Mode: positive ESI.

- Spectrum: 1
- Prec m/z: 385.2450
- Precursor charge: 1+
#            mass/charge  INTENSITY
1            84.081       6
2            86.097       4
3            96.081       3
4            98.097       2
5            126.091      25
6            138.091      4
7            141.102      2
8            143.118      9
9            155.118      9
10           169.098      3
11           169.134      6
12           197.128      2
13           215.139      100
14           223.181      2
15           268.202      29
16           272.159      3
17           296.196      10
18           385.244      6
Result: Fragments: 268.202 C14H26N3O2+, 215.139 C10H19N2O3+. C18H33N4O5+; most likely C18H32N4O5 as [M+H]+. No structure assigned. Observed at 1.7 min.

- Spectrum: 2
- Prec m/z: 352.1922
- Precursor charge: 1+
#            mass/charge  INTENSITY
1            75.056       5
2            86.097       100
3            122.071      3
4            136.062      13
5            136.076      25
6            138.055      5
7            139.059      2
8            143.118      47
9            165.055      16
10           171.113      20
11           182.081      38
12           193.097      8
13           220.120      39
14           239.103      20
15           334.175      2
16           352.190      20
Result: Fragments with one fitting formula: 171.113 C8H15N2O2+, 143.118 C7H15N2O+, 136.076 C8H10NO+, 136.062 C5H6N5+, 86.097 C5H12N+. Often a marker: 136.076 (tyrosine immonium), 86.097 (leucine or isoleucine immonium); isomers are possible. Observed at 1.8 min.

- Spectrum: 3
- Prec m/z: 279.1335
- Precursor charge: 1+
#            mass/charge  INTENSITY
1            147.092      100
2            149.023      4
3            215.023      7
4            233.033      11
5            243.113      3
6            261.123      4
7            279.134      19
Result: Losses from the precursor: C5H8O4 to 147.092. Assigned ions: 261.123 C14H17N2O3+, 147.092 C9H11N2+. Likely alpha-ribazole, Cc1cc2ncn(C3OC(CO)C(O)C3O)c2cc1C (C14H18N2O4, [M+H]+). Class: Nucleoside and nucleotide analogues. Observed at 1.8 min.
Chance of each structure for C14H18N2O4 [M+H]+: alpha-ribazole, Cc1cc2ncn(C3OC(CO)C(O)C3O)c2cc1C: 80% | something else: 20%

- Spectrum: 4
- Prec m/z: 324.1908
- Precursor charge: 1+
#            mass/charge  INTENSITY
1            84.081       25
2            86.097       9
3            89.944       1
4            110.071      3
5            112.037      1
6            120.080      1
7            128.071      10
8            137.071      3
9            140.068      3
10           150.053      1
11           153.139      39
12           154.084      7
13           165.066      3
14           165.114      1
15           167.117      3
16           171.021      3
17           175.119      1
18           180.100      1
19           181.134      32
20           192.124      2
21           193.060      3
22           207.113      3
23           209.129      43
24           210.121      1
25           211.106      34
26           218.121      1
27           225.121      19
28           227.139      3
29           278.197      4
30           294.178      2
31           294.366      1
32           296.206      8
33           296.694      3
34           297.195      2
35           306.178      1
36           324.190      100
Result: Fragments with one fitting formula: 153.139 C9H17N2+, 137.071 C7H9N2O+, 128.071 C6H10NO2+, 110.071 C5H8N3+, 86.097 C5H12N+, 84.081 C5H10N+. Often a marker: 86.097 (leucine or isoleucine immonium), 84.081 (lysine or pipecolate immonium); isomers are possible. Observed at 1.9 min.

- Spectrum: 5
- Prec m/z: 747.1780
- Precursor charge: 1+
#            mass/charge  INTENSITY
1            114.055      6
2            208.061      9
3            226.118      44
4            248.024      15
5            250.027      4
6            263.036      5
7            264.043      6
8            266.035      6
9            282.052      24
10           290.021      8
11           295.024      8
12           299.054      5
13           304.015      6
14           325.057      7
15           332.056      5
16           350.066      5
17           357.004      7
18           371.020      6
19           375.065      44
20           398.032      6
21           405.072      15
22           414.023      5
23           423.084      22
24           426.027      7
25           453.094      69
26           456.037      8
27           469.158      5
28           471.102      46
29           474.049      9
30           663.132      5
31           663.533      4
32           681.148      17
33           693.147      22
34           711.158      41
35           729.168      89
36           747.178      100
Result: Losses from the precursor: H2O to 729.168, 2 H2O to 711.158, 3 H2O to 693.147. Fragments with one fitting formula: 114.055 C5H8NO2+. Ranked ion formulas (unconfirmed): C38H32N2NaO13+ 0.14. Observed at 1.9 min.

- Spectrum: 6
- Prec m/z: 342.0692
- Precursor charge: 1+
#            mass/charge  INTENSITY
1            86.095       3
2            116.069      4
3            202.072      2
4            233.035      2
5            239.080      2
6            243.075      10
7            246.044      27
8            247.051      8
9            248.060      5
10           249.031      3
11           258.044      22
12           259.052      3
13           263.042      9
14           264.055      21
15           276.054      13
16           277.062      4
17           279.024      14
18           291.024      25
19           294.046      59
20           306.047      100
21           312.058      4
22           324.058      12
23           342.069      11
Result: Losses from the precursor: H2O to 324.058, 2 H2O to 306.047. Ranked ion formulas (unconfirmed): C11H20NO7S2+ 0.12. Observed at 1.9 min.

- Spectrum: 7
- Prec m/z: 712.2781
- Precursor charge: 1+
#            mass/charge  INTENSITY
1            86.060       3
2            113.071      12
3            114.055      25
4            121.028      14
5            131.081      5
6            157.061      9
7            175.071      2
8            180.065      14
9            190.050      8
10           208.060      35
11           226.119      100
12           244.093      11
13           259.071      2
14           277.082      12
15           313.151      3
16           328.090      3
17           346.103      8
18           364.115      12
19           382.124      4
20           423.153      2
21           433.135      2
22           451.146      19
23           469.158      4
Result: Fragments with one fitting formula: 157.061 C6H9N2O3+, 114.055 C5H8NO2+, 113.071 C5H9N2O+. Ranked ion formulas (unconfirmed): C28H46N3O18+ 0.15. Observed at 2.0 min.

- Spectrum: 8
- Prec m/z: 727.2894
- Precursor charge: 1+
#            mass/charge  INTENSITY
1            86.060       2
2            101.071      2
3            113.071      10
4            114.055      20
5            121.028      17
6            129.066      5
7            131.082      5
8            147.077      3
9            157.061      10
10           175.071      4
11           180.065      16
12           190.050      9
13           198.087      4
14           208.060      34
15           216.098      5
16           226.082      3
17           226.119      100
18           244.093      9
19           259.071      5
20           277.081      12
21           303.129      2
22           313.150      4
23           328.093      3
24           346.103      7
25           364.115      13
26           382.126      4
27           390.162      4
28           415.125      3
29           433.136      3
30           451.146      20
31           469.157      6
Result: Fragments with one fitting formula: 157.061 C6H9N2O3+, 114.055 C5H8NO2+, 113.071 C5H9N2O+. Ranked ion formulas (unconfirmed): C28H47N4O18+ 0.18. Observed at 2.0 min.

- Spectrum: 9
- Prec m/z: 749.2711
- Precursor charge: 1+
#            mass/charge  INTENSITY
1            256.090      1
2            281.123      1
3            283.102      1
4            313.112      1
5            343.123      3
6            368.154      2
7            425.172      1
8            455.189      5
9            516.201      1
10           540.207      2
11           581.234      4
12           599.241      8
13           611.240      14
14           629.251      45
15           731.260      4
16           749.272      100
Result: Ranked ion formulas (unconfirmed): C42H41N2O11+ 0.48. Observed at 2.0 min.

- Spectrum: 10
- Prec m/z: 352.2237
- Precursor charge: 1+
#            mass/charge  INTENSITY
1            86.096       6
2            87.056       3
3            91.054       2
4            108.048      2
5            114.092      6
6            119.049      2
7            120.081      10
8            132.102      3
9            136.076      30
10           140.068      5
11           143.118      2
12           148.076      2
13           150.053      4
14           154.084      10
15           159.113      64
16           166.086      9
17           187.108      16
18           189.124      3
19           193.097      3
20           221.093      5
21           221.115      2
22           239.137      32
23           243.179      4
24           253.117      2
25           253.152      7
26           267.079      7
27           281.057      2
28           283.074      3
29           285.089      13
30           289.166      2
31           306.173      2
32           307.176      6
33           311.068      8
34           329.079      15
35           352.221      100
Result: Fragments with one fitting formula: 159.113 C7H15N2O2+, 136.076 C8H10NO+, 120.081 C8H10N+, 114.092 C6H12NO+, 87.056 C3H7N2O+, 86.096 C5H12N+. Often a marker: 136.076 (tyrosine immonium); isomers are possible. Observed at 2.1 min.

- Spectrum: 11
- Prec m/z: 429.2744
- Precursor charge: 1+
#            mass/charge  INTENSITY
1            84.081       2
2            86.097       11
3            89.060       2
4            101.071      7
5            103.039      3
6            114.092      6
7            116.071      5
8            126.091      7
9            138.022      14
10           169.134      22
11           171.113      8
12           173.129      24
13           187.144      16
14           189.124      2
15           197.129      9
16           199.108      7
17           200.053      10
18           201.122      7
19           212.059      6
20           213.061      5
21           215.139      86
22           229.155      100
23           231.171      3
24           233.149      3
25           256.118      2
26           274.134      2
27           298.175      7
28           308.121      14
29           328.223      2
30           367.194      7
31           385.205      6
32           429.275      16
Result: The ion at 215.139 would be the monomer if this is a proton-bound dimer. Fragments with one fitting formula: 173.129 C8H17N2O2+, 171.113 C8H15N2O2+, 169.134 C9H17N2O+, 126.091 C7H12NO+, 114.092 C6H12NO+, 101.071 C4H9N2O+, 86.097 C5H12N+. Ranked ion formulas (unconfirmed): C25H37N2O4+ 0.32. Observed at 2.2 min.

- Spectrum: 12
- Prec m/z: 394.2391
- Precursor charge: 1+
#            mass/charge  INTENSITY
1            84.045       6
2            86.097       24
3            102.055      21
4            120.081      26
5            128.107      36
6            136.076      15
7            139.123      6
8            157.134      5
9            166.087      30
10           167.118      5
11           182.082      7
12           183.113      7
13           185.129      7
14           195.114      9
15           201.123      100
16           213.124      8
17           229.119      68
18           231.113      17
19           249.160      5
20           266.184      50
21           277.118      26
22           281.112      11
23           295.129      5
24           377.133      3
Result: Fragments with one fitting formula: 139.123 C8H15N2+, 136.076 C8H10NO+, 128.107 C7H14NO+, 120.081 C8H10N+, 102.055 C4H8NO2+, 86.097 C5H12N+, 84.045 C4H6NO+. Often a marker: 120.081 (phenylalanine immonium), 86.097 (leucine or isoleucine immonium); isomers are possible. Observed at 2.2 min.

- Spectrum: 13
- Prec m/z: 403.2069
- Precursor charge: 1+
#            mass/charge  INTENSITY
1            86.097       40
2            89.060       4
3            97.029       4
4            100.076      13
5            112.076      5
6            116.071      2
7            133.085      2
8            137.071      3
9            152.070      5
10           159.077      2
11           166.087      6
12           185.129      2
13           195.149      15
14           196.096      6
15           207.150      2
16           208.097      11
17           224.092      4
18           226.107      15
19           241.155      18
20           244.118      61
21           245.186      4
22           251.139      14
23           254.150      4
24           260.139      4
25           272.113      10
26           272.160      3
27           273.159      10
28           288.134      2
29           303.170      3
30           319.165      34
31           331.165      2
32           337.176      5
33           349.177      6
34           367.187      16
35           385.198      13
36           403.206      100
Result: Losses from the precursor: H2O to 385.198, 2 H2O to 367.187, C6H10O5 to 241.155. Fragments: 244.118 C11H18NO5+, 86.097 C5H12N+. C18H31N2O8+; most likely C18H30N2O8 as [M+H]+. No structure assigned. Class: Carboxylic acids and derivatives. Observed at 2.2 min.

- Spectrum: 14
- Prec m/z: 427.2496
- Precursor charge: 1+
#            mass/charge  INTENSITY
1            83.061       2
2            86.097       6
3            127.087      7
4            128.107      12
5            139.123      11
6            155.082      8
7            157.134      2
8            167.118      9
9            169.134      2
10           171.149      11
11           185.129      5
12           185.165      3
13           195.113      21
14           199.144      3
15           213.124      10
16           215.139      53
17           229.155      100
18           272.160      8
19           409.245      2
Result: Fragments with one fitting formula: 171.149 C9H19N2O+, 167.118 C9H15N2O+, 155.082 C7H11N2O2+, 139.123 C8H15N2+, 128.107 C7H14NO+, 127.087 C6H11N2O+, 86.097 C5H12N+. Observed at 2.3 min.

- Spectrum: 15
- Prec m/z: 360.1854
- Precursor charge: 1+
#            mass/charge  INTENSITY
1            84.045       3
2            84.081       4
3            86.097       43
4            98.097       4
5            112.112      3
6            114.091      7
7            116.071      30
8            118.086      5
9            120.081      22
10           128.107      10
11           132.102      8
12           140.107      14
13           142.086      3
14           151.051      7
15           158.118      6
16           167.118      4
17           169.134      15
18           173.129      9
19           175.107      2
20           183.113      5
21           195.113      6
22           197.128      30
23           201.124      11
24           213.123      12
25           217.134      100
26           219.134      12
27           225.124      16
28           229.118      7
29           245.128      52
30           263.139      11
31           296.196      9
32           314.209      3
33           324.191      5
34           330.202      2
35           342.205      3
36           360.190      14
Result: Fragments with one fitting formula: 173.129 C8H17N2O2+, 169.134 C9H17N2O+, 140.107 C8H14NO+, 132.102 C6H14NO2+, 128.107 C7H14NO+, 120.081 C8H10N+, 116.071 C5H10NO2+, 86.097 C5H12N+. Often a marker: 120.081 (phenylalanine immonium), 86.097 (leucine or isoleucine immonium); isomers are possible. Observed at 2.3 min.

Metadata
Species: Amycolatopsis
MS platform: Q-Exactive
Preparation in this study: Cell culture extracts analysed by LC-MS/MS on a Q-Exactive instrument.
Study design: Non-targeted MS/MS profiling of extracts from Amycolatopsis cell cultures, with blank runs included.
Method: Q-Exactive LC-MS/MS
Material: cell culture extract
Dataset: Amycolatopsis Extracts
